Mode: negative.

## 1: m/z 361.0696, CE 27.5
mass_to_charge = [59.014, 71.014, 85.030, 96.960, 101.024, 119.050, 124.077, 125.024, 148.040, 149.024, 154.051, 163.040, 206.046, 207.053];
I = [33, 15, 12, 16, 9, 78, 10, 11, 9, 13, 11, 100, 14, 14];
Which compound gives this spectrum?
[M+Cl]- of C15H18O8; a weak lead is O=C(O)C=Cc1ccccc1OC1OC(CO)C(O)C(O)C1O or something close to it. Confidence 0.58.
Peaks:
- 163.040 = C9H7O3-
- 149.024 = C8H5O3-
- 125.024 = C6H5O3-
- 119.050 = C8H7O-
- 101.024 = C4H5O3-
- 85.030 = C4H5O2-
- 71.014 = C3H3O2-
- 59.014 = C2H3O2-
Chance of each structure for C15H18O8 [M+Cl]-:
- 0.58 O=C(O)C=Cc1ccccc1OC1OC(CO)C(O)C(O)C1O
- 0.03 Coumaroyl Hexoside, O=C(C=Cc1ccc(O)cc1)OC1OC(CO)C(O)C(O)C1O
- 0.39 none of these

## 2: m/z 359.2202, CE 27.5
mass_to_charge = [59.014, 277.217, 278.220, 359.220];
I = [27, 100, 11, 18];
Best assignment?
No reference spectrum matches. Candidate ion formulas, none certain: C20H30F3O2-, score 0.09. Fragments with one fitting formula: 59.014 C2H3O2-.

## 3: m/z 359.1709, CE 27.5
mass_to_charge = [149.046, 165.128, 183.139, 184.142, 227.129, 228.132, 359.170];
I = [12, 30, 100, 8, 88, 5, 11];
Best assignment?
Likely formula C17H28O8 ([M-H]-, ion C17H27O8-). Confidence 0.89.
Peaks:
- 359.170 = precursor
- 227.129 = C12H19O4-
- 183.139 = C11H19O2-
- 165.128 = C11H17O-
- 149.046 = C5H9O5-

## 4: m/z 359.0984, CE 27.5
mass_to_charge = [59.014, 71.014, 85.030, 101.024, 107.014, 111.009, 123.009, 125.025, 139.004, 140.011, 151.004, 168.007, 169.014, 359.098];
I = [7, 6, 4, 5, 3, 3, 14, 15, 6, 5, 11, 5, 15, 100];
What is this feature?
[M-H]- of C15H20O10; a weak lead is CCOC1OC(COC(=O)c2cc(O)c(O)c(O)c2)C(O)C(O)C1O or something close to it. Confidence 0.51.
Peaks:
- 359.098 = precursor
- 169.014 = C7H5O5-
- 168.007 = C7H4O5-•
- 140.011 = C6H4O4-•
- 125.025 = C6H5O3-
- 111.009 = C5H3O3-
- 101.024 = C4H5O3-
- 85.030 = C4H5O2-
- 71.014 = C3H3O2-
- 59.014 = C2H3O2-

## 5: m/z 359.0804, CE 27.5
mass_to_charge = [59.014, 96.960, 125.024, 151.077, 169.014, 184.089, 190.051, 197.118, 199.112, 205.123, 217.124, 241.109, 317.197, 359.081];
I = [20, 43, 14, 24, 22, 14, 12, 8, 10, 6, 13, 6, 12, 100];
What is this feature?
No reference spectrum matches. Candidate ion formulas, none certain: C15H19O8S-, score 0.26. Fragments with one fitting formula: 125.024 C6H5O3-, 59.014 C2H3O2-.

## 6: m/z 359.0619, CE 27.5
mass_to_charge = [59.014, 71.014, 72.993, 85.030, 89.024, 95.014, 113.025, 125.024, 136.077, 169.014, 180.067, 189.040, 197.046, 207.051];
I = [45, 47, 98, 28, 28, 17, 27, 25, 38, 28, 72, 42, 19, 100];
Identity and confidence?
Best ion formula, uncertain: C14H15O11-. Confidence 0.83.
Peaks:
- 207.051 = C7H11O7-
- 197.046 = C9H9O5-
- 189.040 = C7H9O6-
- 169.014 = C7H5O5-
- 125.024 = C6H5O3-
- 113.025 = C5H5O3-
- 95.014 = C5H3O2-
- 89.024 = C3H5O3-
- 85.030 = C4H5O2-
- 72.993 = C2HO3-
- 71.014 = C3H3O2-
- 59.014 = C2H3O2-

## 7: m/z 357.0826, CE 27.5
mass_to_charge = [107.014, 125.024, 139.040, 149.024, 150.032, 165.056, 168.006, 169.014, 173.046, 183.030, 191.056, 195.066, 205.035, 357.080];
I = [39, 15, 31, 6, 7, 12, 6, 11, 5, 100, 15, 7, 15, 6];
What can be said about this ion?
[M-H]- of C15H18O10; a weak lead is COc1cc(C(=O)OC2CC(O)(C(=O)O)CC(O)C2O)cc(O)c1O or something close to it. Confidence 0.51.
Peaks:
- 357.080 = precursor
- 205.035 = C7H9O7-
- 195.066 = C10H11O4-
- 191.056 = C7H11O6-
- 183.030 = C8H7O5-
- 173.046 = C7H9O5-
- 169.014 = C7H5O5-
- 165.056 = C9H9O3-
- 149.024 = C8H5O3-
- 139.040 = C7H7O3-
- 125.024 = C6H5O3-
Chance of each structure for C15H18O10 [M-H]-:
- 0.25 COc1cc(C(=O)OC2CC(O)(C(=O)O)CC(O)C2O)cc(O)c1O
- 0.04 COC(=O)C1(O)CC(O)C(O)C(OC(=O)c2cc(O)c(O)c(O)c2)C1
- 0.71 none of these

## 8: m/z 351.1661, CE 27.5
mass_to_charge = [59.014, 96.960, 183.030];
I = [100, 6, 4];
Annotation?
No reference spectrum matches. Candidate ion formulas, none certain: C15H27O9-, score 0.87. Under C15H27O9-: fragments: 183.030 C8H7O5-, 59.014 C2H3O2-.

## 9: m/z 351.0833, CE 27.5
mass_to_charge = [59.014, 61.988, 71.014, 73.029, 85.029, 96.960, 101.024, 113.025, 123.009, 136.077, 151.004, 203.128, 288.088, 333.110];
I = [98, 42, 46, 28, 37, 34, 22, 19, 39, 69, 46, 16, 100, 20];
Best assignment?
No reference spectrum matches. Candidate ion formulas, none certain: C15H15N2O8-, score 0.77. Under C15H15N2O8-: assigned ions: 136.077 C8H10NO-, 113.025 C5H5O3-, 101.024 C4H5O3-, 85.029 C4H5O2-, 73.029 C3H5O2-, 71.014 C3H3O2-, 59.014 C2H3O2-.

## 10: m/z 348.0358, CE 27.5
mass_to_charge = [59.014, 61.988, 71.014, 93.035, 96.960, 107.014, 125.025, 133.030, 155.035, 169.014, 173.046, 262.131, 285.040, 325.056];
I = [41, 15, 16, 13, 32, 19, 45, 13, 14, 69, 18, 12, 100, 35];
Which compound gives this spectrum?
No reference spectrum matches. Candidate ion formulas, none certain: C15H10NO9-, score 0.82. Under C15H10NO9-: assigned ions: 169.014 C7H5O5-, 133.030 C8H5O2-, 125.025 C6H5O3-, 93.035 C6H5O-, 71.014 C3H3O2-, 59.014 C2H3O2-.

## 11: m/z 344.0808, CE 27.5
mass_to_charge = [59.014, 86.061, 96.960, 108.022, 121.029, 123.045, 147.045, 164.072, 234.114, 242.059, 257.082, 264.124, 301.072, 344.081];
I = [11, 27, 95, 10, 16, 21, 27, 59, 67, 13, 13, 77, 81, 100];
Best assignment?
Best ion formula, uncertain: C14H18NO7S-. Confidence 0.57.
Peaks:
- 344.081 = precursor
- 264.124 = C14H18NO4-
- 242.059 = C14H10O4-•
- 234.114 = C13H16NO3-
- 164.072 = C9H10NO2-
- 147.045 = C9H7O2-
- 123.045 = C7H7O2-
- 121.029 = C7H5O2-
- 108.022 = C6H4O2-•
- 96.960 = HO4S-
- 86.061 = C4H8NO-
- 59.014 = C2H3O2-

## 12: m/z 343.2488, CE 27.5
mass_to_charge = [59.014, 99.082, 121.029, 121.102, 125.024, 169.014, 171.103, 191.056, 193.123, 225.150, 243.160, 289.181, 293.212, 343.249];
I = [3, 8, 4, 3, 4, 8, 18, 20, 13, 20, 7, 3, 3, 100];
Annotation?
The ion is C19H35O5-. Likely class: Fatty Acyls. Confidence 1.00.
Peaks:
- 343.249 = precursor
- 293.212 = C18H29O3-
- 243.160 = C13H23O4-
- 225.150 = C13H21O3-
- 171.103 = C9H15O3-
- 125.024 = C6H5O3-
- 121.102 = C9H13-
- 121.029 = C7H5O2-
- 99.082 = C6H11O-
- 59.014 = C2H3O2-

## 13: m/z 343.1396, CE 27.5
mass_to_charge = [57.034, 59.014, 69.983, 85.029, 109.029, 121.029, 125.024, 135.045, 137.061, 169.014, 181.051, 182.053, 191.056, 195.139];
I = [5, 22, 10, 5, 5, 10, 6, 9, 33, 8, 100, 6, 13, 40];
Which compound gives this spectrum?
Best ion formula, uncertain: C16H23O8-. This spectrum alone may not be enough to confirm it. Confidence 0.56.
Peaks:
- 195.139 = C12H19O2-
- 191.056 = C7H11O6-
- 181.051 = C9H9O4-
- 169.014 = C7H5O5-
- 137.061 = C8H9O2-
- 135.045 = C8H7O2-
- 125.024 = C6H5O3-
- 121.029 = C7H5O2-
- 109.029 = C6H5O2-
- 85.029 = C4H5O2-
- 59.014 = C2H3O2-
- 57.034 = C3H5O-

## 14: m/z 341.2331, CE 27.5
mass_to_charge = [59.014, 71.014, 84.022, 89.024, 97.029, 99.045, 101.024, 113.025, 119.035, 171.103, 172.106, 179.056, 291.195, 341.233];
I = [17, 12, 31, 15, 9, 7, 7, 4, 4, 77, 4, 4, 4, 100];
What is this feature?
Likely the lipid FA 18:2;O3 methyl ester (C19H34O5, [M-H]-). Confidence 0.72.
Peaks:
- 341.233 = precursor
- 171.103 = C9H15O3-
- 119.035 = C4H7O4-
- 113.025 = C5H5O3-
- 101.024 = C4H5O3-
- 99.045 = C5H7O2-
- 97.029 = C5H5O2-
- 89.024 = C3H5O3-
- 71.014 = C3H3O2-
- 59.014 = C2H3O2-

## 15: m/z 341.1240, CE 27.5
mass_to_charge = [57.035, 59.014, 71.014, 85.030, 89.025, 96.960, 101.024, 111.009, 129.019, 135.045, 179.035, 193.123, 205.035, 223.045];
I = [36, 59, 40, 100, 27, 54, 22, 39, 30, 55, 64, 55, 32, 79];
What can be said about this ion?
Likely formula C16H22O8 ([M-H]-, ion C16H21O8-). Confidence 0.83.
Peaks:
- 223.045 = C7H11O8-
- 205.035 = C7H9O7-
- 193.123 = C12H17O2-
- 179.035 = C9H7O4-
- 135.045 = C8H7O2-
- 129.019 = C5H5O4-
- 111.009 = C5H3O3-
- 101.024 = C4H5O3-
- 89.025 = C3H5O3-
- 85.030 = C4H5O2-
- 71.014 = C3H3O2-
- 59.014 = C2H3O2-
- 57.035 = C3H5O-

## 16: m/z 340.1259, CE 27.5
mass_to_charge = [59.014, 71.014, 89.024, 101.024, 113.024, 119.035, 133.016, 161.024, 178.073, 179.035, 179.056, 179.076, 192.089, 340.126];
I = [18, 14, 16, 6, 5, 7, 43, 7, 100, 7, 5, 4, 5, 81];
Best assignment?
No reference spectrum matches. Candidate ion formulas, none certain: C13H26NO5S2-, score 0.16. Losses from the precursor: C6H10O5 to 178.073. Fragments with one fitting formula: 119.035 C4H7O4-, 113.024 C5H5O3-, 101.024 C4H5O3-, 89.024 C3H5O3-, 71.014 C3H3O2-, 59.014 C2H3O2-. Often a marker: 89.024 (lactate); isomers are possible.

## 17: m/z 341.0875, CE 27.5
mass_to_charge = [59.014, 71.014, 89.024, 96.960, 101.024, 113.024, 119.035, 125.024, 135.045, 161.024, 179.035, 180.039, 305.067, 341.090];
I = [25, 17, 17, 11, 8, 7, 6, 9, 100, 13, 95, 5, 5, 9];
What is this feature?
[M-H]- of C15H18O9; probably Caffeic acid 3-glucoside, O=C(O)C=Cc1ccc(O)c(OC2OC(CO)C(O)C(O)C2O)c1 or a near isomer. Likely class: Organooxygen compounds. Confidence 0.83.
Peaks:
- 341.090 = precursor
- 305.067 = C15H13O7-
- 179.035 = C9H7O4-
- 161.024 = C9H5O3-
- 135.045 = C8H7O2-
- 125.024 = C6H5O3-
- 119.035 = C4H7O4-
- 113.024 = C5H5O3-
- 101.024 = C4H5O3-
- 89.024 = C3H5O3-
- 71.014 = C3H3O2-
- 59.014 = C2H3O2-
Chance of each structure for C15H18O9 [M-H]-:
- 0.10 Glucocaffeic acid, O=C(O)C=Cc1ccc(OC2OC(CO)C(O)C(O)C2O)c(O)c1
- 0.10 Caffeic acid hexoside, O=C(C=Cc1ccc(O)c(O)c1)OC1OC(CO)C(O)C(O)C1O
- 0.06 Caffeic acid 3-glucoside, O=C(O)C=Cc1ccc(O)c(OC2OC(CO)C(O)C(O)C2O)c1
- 0.74 none of these

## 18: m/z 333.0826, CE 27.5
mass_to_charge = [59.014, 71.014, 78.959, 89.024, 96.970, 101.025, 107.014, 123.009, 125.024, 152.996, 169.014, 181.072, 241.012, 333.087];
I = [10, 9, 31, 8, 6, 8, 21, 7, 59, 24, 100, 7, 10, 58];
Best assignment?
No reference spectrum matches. No confident formula. Fragments with one fitting formula: 125.024 C6H5O3-, 101.025 C4H5O3-, 89.024 C3H5O3-, 71.014 C3H3O2-, 59.014 C2H3O2-.

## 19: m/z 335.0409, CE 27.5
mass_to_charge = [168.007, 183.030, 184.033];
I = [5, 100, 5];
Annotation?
[M-H]- of C15H12O9; a weak lead is COC(=O)c1cc(O)c(O)c(OC(=O)c2cc(O)c(O)c(O)c2)c1 or something close to it. Likely class: Depsides and depsidones. Confidence 0.51.
Peaks:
- 183.030 = C8H7O5-
Chance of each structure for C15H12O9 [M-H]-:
- 0.23 COC(=O)c1cc(O)c(O)c(OC(=O)c2cc(O)c(O)c(O)c2)c1
- 0.07 COC(=O)c1cc(O)c(OC(=O)c2cc(O)c(O)c(O)c2)c(O)c1 (in silico)
- 0.70 none of these

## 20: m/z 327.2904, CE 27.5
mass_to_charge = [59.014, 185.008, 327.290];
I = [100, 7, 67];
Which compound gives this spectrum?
Likely formula C20H40O3 ([M-H]-, ion C20H39O3-). Confidence 0.81.
Peaks:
- 327.290 = precursor
- 59.014 = C2H3O2-

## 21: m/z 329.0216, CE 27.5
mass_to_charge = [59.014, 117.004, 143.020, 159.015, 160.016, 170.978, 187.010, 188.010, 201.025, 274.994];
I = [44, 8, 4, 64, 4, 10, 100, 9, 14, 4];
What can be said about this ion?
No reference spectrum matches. Candidate ion formulas, none certain: C8H14N2O8PS-, score 0.14. Fragments with one fitting formula: 59.014 C2H3O2-.

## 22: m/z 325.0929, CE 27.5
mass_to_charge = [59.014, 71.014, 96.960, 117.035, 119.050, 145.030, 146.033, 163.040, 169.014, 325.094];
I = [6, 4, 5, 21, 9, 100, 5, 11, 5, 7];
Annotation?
[M-H]- of C15H18O8; a weak lead is O=C(C=Cc1ccc(O)cc1)OC1C(O)OC(CO)C(O)C1O or something close to it. Likely class: Cinnamic acids and derivatives. Confidence 0.52.
Peaks:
- 325.094 = precursor
- 169.014 = C7H5O5-
- 163.040 = C9H7O3-
- 145.030 = C9H5O2-
- 119.050 = C8H7O-
- 117.035 = C8H5O-
- 71.014 = C3H3O2-
- 59.014 = C2H3O2-
Chance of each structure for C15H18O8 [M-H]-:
- 0.22 O=C(C=Cc1ccc(O)cc1)OC1C(O)OC(CO)C(O)C1O
- 0.03 O=C(C=Cc1ccc(O)cc1)OC1C(CO)OC(O)C(O)C1O
- 0.75 none of these

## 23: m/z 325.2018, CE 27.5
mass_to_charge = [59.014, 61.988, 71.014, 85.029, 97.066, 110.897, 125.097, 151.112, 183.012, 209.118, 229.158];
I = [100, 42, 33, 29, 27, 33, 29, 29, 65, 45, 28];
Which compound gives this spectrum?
Best ion formula, uncertain: C18H29O5-. Confidence 0.86.
Peaks:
- 209.118 = C12H17O3-
- 125.097 = C8H13O-
- 97.066 = C6H9O-
- 85.029 = C4H5O2-
- 71.014 = C3H3O2-
- 59.014 = C2H3O2-

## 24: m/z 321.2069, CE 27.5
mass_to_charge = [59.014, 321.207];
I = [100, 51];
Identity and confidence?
Likely formula C19H30O4 ([M-H]-, ion C19H29O4-). Confidence 0.83.
Peaks:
- 321.207 = precursor
- 59.014 = C2H3O2-

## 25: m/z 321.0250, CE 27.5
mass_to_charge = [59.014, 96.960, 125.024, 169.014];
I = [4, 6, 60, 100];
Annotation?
[M-H]- of C14H10O9; best candidate, uncertain: Digallic acid, O=C(O)c1cc(O)c(O)c(OC(=O)c2cc(O)c(O)c(O)c2)c1. Confidence 0.60.
Peaks:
- 169.014 = C7H5O5-
- 125.024 = C6H5O3-
- 59.014 = C2H3O2-
Chance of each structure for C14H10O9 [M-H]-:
- 0.60 Digallic acid, O=C(O)c1cc(O)c(O)c(OC(=O)c2cc(O)c(O)c(O)c2)c1
- 0.07 (3,4,5-trihydroxybenzoyl) 3,4,5-trihydroxybenzoate, O=C(OC(=O)c1cc(O)c(O)c(O)c1)c1cc(O)c(O)c(O)c1
- 0.05 O=C(O)c1cc(O)c(OC(=O)c2cc(O)c(O)c(O)c2)c(O)c1
- 0.05 (2,3,4-trihydroxybenzoyl) 2,3,4-trihydroxybenzoate, O=C(OC(=O)c1ccc(O)c(O)c1O)c1ccc(O)c(O)c1O
- 0.03 3,4-dihydroxy-2-(3,4,5-trihydroxybenzoyl)oxybenzoic acid, O=C(Oc1c(C(=O)O)ccc(O)c1O)c1cc(O)c(O)c(O)c1
- 0.20 none of these

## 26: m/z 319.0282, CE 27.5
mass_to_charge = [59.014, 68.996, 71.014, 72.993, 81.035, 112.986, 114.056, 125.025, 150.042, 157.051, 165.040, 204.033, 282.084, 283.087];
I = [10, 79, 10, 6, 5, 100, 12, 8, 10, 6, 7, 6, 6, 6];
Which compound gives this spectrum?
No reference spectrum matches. No confident formula. Fragments with one fitting formula: 125.025 C6H5O3-, 114.056 C5H8NO2-, 81.035 C5H5O-, 72.993 C2HO3-, 71.014 C3H3O2-, 59.014 C2H3O2-.

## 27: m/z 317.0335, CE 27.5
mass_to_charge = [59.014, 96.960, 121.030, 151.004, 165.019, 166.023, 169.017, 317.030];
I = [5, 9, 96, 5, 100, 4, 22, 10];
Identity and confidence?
Best ion formula, uncertain: C15H10ClN2O4-. Confidence 0.57.
Peaks:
- 317.030 = precursor
- 169.017 = C7H6ClN2O-
- 165.019 = C8H5O4-
- 121.030 = C7H5O2-
- 59.014 = C2H3O2-

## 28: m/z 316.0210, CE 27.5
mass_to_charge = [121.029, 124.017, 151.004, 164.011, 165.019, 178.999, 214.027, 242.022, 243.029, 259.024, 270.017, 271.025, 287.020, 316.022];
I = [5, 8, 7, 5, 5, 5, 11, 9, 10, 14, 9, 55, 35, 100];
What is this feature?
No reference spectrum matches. No confident formula. Losses from the precursor: CH2O2 to 270.017, C2H2O3 to 242.022.

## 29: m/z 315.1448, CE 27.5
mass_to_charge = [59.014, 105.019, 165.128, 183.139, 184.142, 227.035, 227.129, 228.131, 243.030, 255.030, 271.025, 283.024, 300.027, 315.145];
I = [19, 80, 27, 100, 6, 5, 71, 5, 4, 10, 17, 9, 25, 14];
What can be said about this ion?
Likely formula C15H24O7 ([M-H]-, ion C15H23O7-). Confidence 0.76.
Peaks:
- 315.145 = precursor
- 227.129 = C12H19O4-
- 183.139 = C11H19O2-
- 165.128 = C11H17O-
- 105.019 = C3H5O4-
- 59.014 = C2H3O2-

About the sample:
Source given for the study: Calliandra haematocephala
Acquired on: Q Exactive
Data set: Reference metabolome of Calliandra haematocephala, several tissues, redundant spectra removed
